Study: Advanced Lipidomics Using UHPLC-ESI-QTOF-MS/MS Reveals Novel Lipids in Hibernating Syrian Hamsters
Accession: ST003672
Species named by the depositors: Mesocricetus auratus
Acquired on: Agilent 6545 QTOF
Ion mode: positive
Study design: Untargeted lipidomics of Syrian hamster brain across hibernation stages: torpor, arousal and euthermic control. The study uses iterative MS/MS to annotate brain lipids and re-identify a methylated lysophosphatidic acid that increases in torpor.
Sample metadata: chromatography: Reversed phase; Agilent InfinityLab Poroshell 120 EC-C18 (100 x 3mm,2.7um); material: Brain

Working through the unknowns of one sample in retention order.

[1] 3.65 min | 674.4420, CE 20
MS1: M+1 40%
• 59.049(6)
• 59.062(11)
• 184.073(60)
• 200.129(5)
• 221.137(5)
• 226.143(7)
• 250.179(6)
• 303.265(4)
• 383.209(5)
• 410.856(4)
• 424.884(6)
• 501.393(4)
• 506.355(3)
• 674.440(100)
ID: Small ions: 59.062 C2H7N2+, 59.049 C3H7O+.

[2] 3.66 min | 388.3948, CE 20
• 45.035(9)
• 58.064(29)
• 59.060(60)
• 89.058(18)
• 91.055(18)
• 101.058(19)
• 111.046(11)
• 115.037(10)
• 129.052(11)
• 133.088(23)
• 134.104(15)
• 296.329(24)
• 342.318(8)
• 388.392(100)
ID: Best ion formula, uncertain: C27H50N+.

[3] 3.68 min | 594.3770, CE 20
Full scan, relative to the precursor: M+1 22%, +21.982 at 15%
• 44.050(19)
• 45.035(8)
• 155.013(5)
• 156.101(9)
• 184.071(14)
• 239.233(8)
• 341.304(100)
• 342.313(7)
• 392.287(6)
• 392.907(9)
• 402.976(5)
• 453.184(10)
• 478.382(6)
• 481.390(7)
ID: Small ions: 45.035 C2H5O+, 44.050 C2H6N+. Ranked ion formulas (unconfirmed): C36H52NO6+ (75% of fragment height).

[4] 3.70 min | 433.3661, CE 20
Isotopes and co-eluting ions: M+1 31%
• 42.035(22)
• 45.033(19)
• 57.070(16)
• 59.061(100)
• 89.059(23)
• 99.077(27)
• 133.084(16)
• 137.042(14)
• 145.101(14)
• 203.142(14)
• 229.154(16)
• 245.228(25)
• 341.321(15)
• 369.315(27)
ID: Small ions: 89.059 C4H9O2+, 59.061 C2H7N2+, 57.070 C4H9+, 45.033 C2H5O+, 42.035 C2H4N+. Possible markers: 89.059 (polyethylene glycol unit).

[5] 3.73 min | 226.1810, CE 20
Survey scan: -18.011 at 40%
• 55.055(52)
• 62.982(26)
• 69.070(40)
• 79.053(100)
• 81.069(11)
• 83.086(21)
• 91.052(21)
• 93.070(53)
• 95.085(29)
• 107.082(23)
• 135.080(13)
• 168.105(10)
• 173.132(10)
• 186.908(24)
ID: Best ion formula, uncertain: C13H24NO2+. This spectrum alone may not be enough to confirm it.
Fragment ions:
55.055 C4H7+
69.070 C5H9+
79.053 C6H7+
81.069 C6H9+
83.086 C6H11+
93.070 C7H9+
95.085 C7H11+
173.132 C13H17+ (2 H2O + NH3 lost)

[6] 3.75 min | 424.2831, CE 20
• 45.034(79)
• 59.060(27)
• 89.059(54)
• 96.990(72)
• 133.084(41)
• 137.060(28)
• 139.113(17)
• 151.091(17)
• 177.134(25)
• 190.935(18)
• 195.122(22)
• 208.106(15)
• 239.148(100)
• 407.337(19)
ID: Small ions: 89.059 C4H9O2+, 59.060 C2H7N2+, 45.034 C2H5O+. Possible markers: 89.059 (polyethylene glycol unit). The spectrum may be mixed.

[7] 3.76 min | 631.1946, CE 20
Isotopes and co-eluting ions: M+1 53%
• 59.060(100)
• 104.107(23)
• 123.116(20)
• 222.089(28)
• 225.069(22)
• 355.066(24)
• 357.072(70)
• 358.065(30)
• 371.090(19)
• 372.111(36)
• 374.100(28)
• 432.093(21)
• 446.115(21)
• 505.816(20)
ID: Small ions: 104.107 C5H14NO+, 59.060 C2H7N2+. Possible markers: 104.107 (choline).

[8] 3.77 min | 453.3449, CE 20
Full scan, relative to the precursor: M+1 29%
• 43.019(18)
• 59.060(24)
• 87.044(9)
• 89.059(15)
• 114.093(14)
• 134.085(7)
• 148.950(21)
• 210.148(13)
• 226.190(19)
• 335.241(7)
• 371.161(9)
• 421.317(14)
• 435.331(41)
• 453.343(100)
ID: Mass differences fit H2O to 435.331, CH4O to 421.317. Small ions: 89.059 C4H9O2+, 87.044 C4H7O2+, 59.060 C2H7N2+, 43.019 C2H3O+. Possible markers: 89.059 (polyethylene glycol unit).

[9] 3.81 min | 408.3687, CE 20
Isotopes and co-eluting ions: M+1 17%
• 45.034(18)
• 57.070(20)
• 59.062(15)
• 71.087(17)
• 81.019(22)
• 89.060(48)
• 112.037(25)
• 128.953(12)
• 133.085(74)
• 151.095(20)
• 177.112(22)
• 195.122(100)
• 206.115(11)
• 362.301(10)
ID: Best ion formula, uncertain: C22H50NO5+. This spectrum alone may not be enough to confirm it.
Fragment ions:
45.034 C2H5O+
57.070 C4H9+
71.087 C5H11+
81.019 CH5O4+
151.095 C6H15O4+
195.122 C8H19O5+
Chance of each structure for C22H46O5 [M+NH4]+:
2-[2-[2-(2-tetradecoxyethoxy)ethoxy]ethoxy]ethanol, CCCCCCCCCCCCCCOCCOCCOCCOCCO: 16%
not listed: 84%

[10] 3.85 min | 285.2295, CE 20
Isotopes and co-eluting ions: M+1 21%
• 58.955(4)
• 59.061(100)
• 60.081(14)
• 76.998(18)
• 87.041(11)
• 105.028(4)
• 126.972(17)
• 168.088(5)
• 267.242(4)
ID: Small ions: 60.081 C3H10N+, 59.061 C2H7N2+. Ranked ion formulas (unconfirmed): C19H29N2+ (39% of fragment height).

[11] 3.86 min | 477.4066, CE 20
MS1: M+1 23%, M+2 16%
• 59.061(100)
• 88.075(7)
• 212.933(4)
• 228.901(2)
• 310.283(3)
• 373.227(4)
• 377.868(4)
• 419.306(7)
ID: Small ions: 88.075 C4H10NO+, 59.061 C2H7N2+. Ranked ion formulas (unconfirmed): C29H53N2O3+ (58% of fragment height).

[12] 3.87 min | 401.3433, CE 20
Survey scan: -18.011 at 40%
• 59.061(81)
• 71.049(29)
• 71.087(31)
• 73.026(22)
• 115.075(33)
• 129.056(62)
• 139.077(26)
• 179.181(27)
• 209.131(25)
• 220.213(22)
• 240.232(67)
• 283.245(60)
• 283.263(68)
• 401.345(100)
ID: Small ions: 71.087 C5H11+, 59.061 C2H7N2+.

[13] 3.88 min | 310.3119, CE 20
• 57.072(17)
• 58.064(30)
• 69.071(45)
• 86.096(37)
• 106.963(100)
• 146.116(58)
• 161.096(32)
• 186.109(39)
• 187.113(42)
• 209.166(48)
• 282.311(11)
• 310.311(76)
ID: Small ions: 86.096 C5H12N+, 69.071 C5H9+, 58.064 C3H8N+. Possible markers: 86.096 (leucine or isoleucine immonium).

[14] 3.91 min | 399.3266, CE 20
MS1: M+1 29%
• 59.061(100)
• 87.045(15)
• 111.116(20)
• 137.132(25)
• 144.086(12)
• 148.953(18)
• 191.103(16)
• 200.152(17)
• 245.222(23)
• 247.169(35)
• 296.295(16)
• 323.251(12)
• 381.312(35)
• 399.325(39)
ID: Best ion formula, uncertain: C27H43O2+. This spectrum alone may not be enough to confirm it. Much of the strong signal is not assigned to this ion.

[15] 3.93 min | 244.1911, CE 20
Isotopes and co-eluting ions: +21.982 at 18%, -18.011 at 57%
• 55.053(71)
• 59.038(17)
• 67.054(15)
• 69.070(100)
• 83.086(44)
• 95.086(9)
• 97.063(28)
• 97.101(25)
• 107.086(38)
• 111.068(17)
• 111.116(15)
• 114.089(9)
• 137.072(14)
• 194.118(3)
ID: Best ion formula, uncertain: C13H26NO3+.
Fragment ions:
55.053 C4H7+
67.054 C5H7+
69.070 C5H9+
83.086 C6H11+
95.086 C7H11+
97.101 C7H13+
107.086 C8H11+
111.116 C8H15+

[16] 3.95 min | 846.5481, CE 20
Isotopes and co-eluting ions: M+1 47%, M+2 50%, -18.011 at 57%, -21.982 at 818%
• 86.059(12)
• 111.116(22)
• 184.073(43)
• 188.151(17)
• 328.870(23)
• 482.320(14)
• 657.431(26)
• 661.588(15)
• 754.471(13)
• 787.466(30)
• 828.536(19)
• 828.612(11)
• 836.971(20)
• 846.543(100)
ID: Mass differences fit H2O to 828.536. Small ions: 111.116 C8H15+, 86.059 C4H8NO+.

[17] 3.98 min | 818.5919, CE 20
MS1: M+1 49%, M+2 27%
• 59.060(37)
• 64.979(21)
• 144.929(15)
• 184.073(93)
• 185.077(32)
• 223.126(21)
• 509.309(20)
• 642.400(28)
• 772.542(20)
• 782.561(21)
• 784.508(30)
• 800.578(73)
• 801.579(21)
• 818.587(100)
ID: Tentatively the lipid PC 36:2;O2 (C44H84NO10P, [M+H]+).
Fragment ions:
772.542 C42H79NO9P+ (C2H6O lost)
782.561 C44H81NO8P+ (2 H2O lost)
800.578 C44H83NO9P+ (H2O lost)
818.587 precursor

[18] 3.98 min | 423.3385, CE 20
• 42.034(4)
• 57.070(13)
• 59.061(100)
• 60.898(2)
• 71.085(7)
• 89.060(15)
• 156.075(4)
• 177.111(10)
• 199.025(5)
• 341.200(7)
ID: Small ions: 89.060 C4H9O2+, 71.085 C5H11+, 59.061 C2H7N2+, 57.070 C4H9+. Possible markers: 89.060 (polyethylene glycol unit).

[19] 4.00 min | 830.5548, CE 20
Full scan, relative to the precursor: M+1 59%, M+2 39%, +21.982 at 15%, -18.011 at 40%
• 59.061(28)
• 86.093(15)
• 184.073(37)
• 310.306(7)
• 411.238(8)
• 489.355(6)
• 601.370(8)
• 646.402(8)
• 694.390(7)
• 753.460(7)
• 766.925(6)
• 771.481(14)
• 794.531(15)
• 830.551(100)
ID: Best ion formula, uncertain: C44H81NO11P+.
Fragment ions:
411.238 C22H35O7+
489.355 C30H49O5+
601.370 C28H58O11P+
646.402 C33H61NO9P+
771.481 C41H72O11P+ (C3H9N lost)
794.531 C44H77NO9P+ (2 H2O lost)
830.551 precursor

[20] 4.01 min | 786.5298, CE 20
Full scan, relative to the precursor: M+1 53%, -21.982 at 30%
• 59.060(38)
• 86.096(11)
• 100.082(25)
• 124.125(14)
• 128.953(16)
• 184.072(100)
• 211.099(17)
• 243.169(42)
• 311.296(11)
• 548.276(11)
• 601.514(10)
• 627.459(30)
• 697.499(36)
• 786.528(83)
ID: Small ions: 86.096 C5H12N+, 59.060 C2H7N2+.

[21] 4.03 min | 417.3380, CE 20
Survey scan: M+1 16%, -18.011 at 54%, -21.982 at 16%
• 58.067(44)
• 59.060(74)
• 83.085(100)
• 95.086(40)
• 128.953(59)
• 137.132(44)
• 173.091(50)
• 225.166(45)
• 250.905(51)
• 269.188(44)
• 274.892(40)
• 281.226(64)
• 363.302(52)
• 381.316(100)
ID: Best ion formula, uncertain: C27H45O3+.

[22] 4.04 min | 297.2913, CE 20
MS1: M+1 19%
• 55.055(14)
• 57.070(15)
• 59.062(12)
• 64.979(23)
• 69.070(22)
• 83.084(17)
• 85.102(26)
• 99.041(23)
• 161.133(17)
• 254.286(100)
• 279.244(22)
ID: Mass differences fit HNCO to 254.286. Ranked ion formulas (unconfirmed): C18H37N2O+ (73% of fragment height). If right, neutral C18H36N2O, [M+H]+. Assuming C18H37N2O+: assigned ions: 254.286 C17H36N+, 161.133 C12H17+, 85.102 C6H13+, 83.084 C6H11+, 69.070 C5H9+, 59.062 C2H7N2+, 57.070 C4H9+, 55.055 C4H7+.

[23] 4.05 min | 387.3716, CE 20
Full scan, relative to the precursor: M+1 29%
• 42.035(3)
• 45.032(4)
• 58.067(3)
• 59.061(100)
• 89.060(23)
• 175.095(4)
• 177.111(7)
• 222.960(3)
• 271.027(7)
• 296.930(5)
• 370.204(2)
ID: Small ions: 89.060 C4H9O2+, 59.061 C2H7N2+. Possible markers: 89.060 (polyethylene glycol unit). Ranked ion formulas (unconfirmed): C26H47N2+ (41% of fragment height).

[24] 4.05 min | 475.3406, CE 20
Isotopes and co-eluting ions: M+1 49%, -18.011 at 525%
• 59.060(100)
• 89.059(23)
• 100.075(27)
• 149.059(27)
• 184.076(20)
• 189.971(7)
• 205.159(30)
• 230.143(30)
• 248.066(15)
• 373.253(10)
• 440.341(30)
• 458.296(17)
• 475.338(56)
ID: Small ions: 89.059 C4H9O2+, 59.060 C2H7N2+. Possible markers: 89.059 (polyethylene glycol unit).

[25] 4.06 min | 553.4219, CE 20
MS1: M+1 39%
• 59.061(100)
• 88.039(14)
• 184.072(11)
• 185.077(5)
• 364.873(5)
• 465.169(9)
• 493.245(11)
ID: Small ions: 88.039 C3H6NO2+, 59.061 C2H7N2+. Ranked ion formulas (unconfirmed): C31H57N2O6+ (69% of fragment height).

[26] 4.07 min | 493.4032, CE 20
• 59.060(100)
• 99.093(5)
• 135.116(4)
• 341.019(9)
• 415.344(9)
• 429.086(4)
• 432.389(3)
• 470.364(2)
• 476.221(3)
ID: Small ions: 99.093 C5H11N2+, 59.060 C2H7N2+.

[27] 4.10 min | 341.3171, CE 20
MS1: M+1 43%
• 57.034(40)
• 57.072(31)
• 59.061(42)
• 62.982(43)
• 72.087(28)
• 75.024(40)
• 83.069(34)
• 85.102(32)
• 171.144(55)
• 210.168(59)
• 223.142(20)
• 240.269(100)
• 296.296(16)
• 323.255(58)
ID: Mass differences fit CH3NO to 296.296. Small ions: 85.102 C6H13+, 59.061 C2H7N2+, 57.034 C3H5O+.

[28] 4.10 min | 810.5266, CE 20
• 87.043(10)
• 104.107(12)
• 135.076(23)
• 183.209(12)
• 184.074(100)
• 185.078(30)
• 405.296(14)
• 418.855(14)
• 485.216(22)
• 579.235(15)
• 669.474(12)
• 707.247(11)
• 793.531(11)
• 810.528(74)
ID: Best ion formula, uncertain: C44H77NO10P+. The spectrum may be mixed.
Fragment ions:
87.043 C4H7O2+
104.107 C5H14NO+
183.209 C13H27+
405.296 C25H41O4+
810.528 precursor

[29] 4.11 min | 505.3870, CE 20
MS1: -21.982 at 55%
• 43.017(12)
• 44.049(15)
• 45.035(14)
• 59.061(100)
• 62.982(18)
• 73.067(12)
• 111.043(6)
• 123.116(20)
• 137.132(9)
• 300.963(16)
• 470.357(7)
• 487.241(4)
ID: Small ions: 59.061 C2H7N2+, 45.035 C2H5O+, 44.049 C2H6N+, 43.017 C2H3O+.
